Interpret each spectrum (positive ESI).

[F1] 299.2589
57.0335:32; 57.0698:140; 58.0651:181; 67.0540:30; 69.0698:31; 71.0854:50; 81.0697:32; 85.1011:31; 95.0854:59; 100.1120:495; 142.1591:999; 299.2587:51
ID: The ion is C18H35O3+. This scan alone may not settle the call. Much of the strong signal is not assigned to this ion. Retention 8.2 min.

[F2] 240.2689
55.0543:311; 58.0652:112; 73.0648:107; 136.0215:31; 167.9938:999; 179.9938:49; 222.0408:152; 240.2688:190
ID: Best ion formula, uncertain: C16H34N+. Much of the strong signal is not assigned to this ion. Retention 8.6 min.

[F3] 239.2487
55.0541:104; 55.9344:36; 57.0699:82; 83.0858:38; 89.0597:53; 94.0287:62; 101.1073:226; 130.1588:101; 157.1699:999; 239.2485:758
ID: C15H31N2+; most likely C15H30N2 as [M+H]+. No structure assigned. Likely class: Organonitrogen compounds. Confidence 0.85. Retention 7.4 min.
Candidates for C15H30N2 [M+H]+, with the chance of each: CCCCN(C=NC1CCCCC1)CCCC (in silico): 18%; something else: 82%
Peak assignments: m/z 239.2485 C15H31N2+ precursor; m/z 157.1699 C9H21N2+ (C6H10 lost); m/z 130.1588 C8H20N+; m/z 101.1073 C5H13N2+; m/z 57.0699 C4H9+; m/z 55.0541 C4H7+

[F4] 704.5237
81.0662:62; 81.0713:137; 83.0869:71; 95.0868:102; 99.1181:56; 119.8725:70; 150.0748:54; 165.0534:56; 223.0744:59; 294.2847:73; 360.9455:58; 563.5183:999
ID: C38H75NO8P+; most likely C38H74NO8P as [M+H]+. No structure assigned. Likely class: Glycerophospholipids. Confidence 0.82. Retention 3.6 min.
Candidates for C38H74NO8P [M+H]+, with the chance of each: CCCCCCCCCCCCCCCC(=O)OCC(COP(=O)(O)OCCN)OC(=O)CCCCCCCC1CC1CCCCCC: 11%; CCCCCCCCCCCCCCCC(=O)OC(COC(=O)CCCCCCCC1CC1CCCCCC)COP(=O)(O)OCCN: 5%; something else: 84%
Peak assignments: m/z 223.0744 C15H11O2+

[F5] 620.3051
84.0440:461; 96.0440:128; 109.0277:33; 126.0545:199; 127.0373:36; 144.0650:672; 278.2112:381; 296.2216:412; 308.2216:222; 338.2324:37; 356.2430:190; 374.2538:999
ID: Best ion formula, uncertain: C30H47NNaO11+. This ion alone may not settle the call. Confidence 0.50. Retention 7.0 min.
Peak assignments: m/z 374.2538 C19H36NO6+; m/z 356.2430 C19H34NO5+; m/z 308.2216 C18H30NO3+; m/z 296.2216 C17H30NO3+; m/z 278.2112 C17H28NO2+; m/z 144.0650 C6H10NO3+; m/z 126.0545 C6H8NO2+; m/z 96.0440 C5H6NO+; m/z 84.0440 C4H6NO+

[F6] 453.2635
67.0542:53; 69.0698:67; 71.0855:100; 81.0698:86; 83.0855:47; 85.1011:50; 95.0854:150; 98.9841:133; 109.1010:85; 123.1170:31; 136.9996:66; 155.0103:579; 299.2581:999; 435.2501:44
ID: Best ion formula, uncertain: C21H42O8P+. Confidence 0.70. Retention 8.1 min.
Peak assignments: m/z 435.2501 C21H40O7P+ (H2O lost); m/z 299.2581 C18H35O3+; m/z 155.0103 C3H8O5P+; m/z 136.9996 C3H6O4P+; m/z 109.1010 C8H13+; m/z 98.9841 H4O4P+; m/z 95.0854 C7H11+; m/z 85.1011 C6H13+; m/z 83.0855 C6H11+; m/z 81.0698 C6H9+; m/z 71.0855 C5H11+; m/z 69.0698 C5H9+; m/z 67.0542 C5H7+

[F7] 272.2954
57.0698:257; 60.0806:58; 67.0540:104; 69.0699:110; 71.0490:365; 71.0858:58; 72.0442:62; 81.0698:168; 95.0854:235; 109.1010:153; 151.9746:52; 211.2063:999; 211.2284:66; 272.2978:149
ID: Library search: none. Tentative formulas, best first: C17H38NO+, score 0.84. The first would be C17H37NO as [M+H]+. Assuming C17H38NO+: peaks explained: 109.1010 C8H13+, 95.0854 C7H11+, 81.0698 C6H9+, 71.0858 C5H11+, 71.0490 C4H7O+, 69.0699 C5H9+, 67.0540 C5H7+, 60.0806 C3H10N+, 57.0698 C4H9+. Retention 8.7 min.

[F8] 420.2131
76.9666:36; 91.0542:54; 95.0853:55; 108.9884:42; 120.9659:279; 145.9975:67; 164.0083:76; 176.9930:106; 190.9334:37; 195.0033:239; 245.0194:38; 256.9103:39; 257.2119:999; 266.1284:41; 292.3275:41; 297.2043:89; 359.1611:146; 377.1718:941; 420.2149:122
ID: Probably LPE 12:0, C17H36NO7P, as [M+Na]+. Retention 8.7 min.

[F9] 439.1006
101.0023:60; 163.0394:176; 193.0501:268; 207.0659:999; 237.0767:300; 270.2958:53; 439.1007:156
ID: [M+Na]+ of C21H20O9; best candidate, uncertain: COC(=O)c1ccc(C(=O)OCCOC(=O)c2ccc(C(=O)OCCO)cc2)cc1. Confidence 0.51. Retention 7.7 min.
Candidates for C21H20O9 [M+Na]+, with the chance of each: COC(=O)c1ccc(C(=O)OCCOC(=O)c2ccc(C(=O)OCCO)cc2)cc1: 51%; COC(=O)c1ccccc1C(=O)OCCOC(=O)c1ccccc1C(=O)OCCO (in silico): 3%; something else: 46%
Peak assignments: m/z 439.1007 C21H20NaO9+ precursor; m/z 207.0659 C11H11O4+; m/z 193.0501 C10H9O4+; m/z 163.0394 C9H7O3+

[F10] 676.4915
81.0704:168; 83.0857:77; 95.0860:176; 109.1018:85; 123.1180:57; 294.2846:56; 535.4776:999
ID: The ion is C36H71NO8P+. This scan alone may not settle the call. Retention 5.0 min.

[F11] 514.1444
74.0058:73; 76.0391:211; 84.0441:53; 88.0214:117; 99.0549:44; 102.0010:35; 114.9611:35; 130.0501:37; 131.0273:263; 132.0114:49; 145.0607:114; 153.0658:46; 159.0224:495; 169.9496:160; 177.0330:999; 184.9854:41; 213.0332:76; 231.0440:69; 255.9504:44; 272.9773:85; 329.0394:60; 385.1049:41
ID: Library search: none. No confident formula. Small ions: 145.0607 C5H9N2O3+, 84.0441 C4H6NO+, 76.0391 C2H6NO2+. Retention 7.2 min.

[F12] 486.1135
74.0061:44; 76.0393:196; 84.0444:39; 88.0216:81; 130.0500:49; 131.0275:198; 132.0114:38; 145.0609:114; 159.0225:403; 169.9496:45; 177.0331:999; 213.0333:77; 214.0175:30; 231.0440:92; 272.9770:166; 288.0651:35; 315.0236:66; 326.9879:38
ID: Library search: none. No confident formula. Small ions: 145.0609 C5H9N2O3+, 76.0393 C2H6NO2+. Retention 5.9 min.

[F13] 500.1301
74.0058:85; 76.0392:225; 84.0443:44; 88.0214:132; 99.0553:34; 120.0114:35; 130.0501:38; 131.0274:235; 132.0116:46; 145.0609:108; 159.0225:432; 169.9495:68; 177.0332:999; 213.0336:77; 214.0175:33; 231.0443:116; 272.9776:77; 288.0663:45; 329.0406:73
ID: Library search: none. No confident formula. Small ions: 145.0609 C5H9N2O3+, 76.0392 C2H6NO2+. Retention 6.6 min.

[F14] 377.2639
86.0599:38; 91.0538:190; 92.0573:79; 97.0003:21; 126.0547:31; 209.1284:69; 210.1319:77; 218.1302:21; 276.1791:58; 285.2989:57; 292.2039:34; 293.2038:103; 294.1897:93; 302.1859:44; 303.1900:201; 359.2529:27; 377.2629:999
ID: The ion is C21H34N3O3+. The selected precursor is its M+1 isotope peak. Retention 8.9 min.

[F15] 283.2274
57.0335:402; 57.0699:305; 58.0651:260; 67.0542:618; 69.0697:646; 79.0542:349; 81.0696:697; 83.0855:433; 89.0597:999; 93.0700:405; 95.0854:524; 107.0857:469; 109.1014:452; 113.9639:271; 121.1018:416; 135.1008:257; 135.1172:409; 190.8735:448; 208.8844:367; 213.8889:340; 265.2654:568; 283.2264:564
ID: C17H31O3+; most likely C17H30O3 as [M+H]+. No structure assigned. Confidence 0.84. Retention 9.0 min.
Peak assignments: m/z 283.2264 C17H31O3+ precursor; m/z 135.1172 C10H15+; m/z 135.1008 C6H15O3+; m/z 121.1018 C9H13+; m/z 109.1014 C8H13+; m/z 107.0857 C8H11+; m/z 95.0854 C7H11+; m/z 93.0700 C7H9+; m/z 83.0855 C6H11+; m/z 81.0696 C6H9+; m/z 79.0542 C6H7+; m/z 69.0697 C5H9+; m/z 67.0542 C5H7+; m/z 57.0699 C4H9+; m/z 57.0335 C3H5O+

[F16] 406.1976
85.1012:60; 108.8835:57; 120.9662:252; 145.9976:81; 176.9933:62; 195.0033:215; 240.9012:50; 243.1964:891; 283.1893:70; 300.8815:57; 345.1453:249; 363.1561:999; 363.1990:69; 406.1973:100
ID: Best ion formula, uncertain: C16H34NNaO7P+. Retention 8.1 min.

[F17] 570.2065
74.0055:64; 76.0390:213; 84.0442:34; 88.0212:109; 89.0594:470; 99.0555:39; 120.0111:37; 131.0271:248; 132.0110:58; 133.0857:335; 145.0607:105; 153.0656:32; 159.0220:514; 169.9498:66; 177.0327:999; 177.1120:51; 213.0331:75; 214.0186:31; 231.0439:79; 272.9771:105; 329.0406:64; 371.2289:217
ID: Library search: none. No confident formula. Small ions: 145.0607 C5H9N2O3+, 133.0857 C6H13O3+, 89.0594 C4H9O2+, 76.0390 C2H6NO2+. Often a marker: 133.0857 (polyethylene glycol unit), 89.0594 (polyethylene glycol unit); isomers are possible. Retention 9.0 min.

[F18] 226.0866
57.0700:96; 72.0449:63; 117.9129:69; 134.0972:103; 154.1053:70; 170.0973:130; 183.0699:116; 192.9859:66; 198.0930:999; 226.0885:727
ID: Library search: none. No confident formula. Small ions: 72.0449 C3H6NO+, 57.0700 C4H9+. Retention 6.7 min.

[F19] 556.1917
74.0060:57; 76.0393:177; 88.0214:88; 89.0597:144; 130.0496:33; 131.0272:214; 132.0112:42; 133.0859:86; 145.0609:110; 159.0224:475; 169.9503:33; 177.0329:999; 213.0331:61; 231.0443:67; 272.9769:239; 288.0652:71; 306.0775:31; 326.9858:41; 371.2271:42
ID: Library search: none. No confident formula. Small ions: 145.0609 C5H9N2O3+, 133.0859 C6H13O3+, 89.0597 C4H9O2+, 76.0393 C2H6NO2+. Retention 8.6 min.

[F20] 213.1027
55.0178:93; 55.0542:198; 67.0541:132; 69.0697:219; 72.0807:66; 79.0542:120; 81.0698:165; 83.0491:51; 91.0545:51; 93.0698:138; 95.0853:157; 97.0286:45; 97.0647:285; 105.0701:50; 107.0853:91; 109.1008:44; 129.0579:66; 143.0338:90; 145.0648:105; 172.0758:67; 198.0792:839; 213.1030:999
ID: [M+H]+ of C13H12N2O, probably Harmine, COc1ccc2c(c1)[nH]c1c(C)nccc12. Likely class: Harmala alkaloids. Confidence 0.88. Retention 4.8 min.
Candidates for C13H12N2O [M+H]+, with the chance of each: Harmine, COc1ccc2c(c1)[nH]c1c(C)nccc12: 88%; 6-Methoxyharman, COc1ccc2[nH]c3c(C)nccc3c2c1: 3%; something else: 9%
Peak assignments: m/z 213.1030 C13H13N2O+ precursor; m/z 198.0792 C12H10N2O+•; m/z 172.0758 C11H10NO+ (C2H3N lost); m/z 145.0648 C10H9O+ (C3H4N2 lost); m/z 105.0701 C8H9+; m/z 97.0647 C6H9O+; m/z 93.0698 C7H9+; m/z 91.0545 C7H7+; m/z 83.0491 C5H7O+; m/z 81.0698 C6H9+; m/z 79.0542 C6H7+; m/z 69.0697 C5H9+; m/z 67.0541 C5H7+; m/z 55.0542 C4H7+; m/z 55.0178 C3H3O+

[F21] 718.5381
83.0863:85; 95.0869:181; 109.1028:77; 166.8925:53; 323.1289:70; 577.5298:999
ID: Probably PA 36:2, C39H73O8P, as [M+NH4]+. This scan alone may not settle the call. Confidence 0.76. Retention 8.6 min.
Peak assignments: m/z 577.5298 C34H74O4P+; m/z 83.0863 C6H11+

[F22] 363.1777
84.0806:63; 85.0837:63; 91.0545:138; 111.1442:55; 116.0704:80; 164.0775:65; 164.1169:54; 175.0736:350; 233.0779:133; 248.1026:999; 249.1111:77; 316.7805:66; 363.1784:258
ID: C18H28NaO6+; most likely C18H28O6 as [M+Na]+. No structure assigned. Confidence 0.75. Retention 8.9 min.
Peak assignments: m/z 363.1784 C18H28NaO6+ precursor; m/z 249.1111 C14H17O4+; m/z 248.1026 C12H17NaO4+•; m/z 233.0779 C11H14NaO4+; m/z 175.0736 C9H12NaO2+; m/z 91.0545 C7H7+

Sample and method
Species: Escherichia coli
MS platform: Orbitrap ID-X
Study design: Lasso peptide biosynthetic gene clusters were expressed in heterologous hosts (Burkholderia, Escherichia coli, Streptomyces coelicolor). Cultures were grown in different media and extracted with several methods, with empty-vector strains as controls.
Method: Orbitrap ID-X LC-MS/MS
Extract: methanol pellet extraction
Medium: M20
Title: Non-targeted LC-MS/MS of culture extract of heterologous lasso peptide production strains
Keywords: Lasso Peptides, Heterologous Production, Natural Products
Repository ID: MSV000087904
